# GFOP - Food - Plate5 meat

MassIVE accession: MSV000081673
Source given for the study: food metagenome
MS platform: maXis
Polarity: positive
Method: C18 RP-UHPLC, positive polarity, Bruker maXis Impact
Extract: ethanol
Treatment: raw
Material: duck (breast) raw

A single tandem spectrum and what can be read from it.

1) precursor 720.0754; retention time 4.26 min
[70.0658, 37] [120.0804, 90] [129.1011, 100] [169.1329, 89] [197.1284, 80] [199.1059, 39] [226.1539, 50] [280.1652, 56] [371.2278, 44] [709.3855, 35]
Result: By mass alone: 120.0804 C8H10N+. Often a marker: 120.0804 (phenylalanine immonium); isomers are possible. No formula scored well. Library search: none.
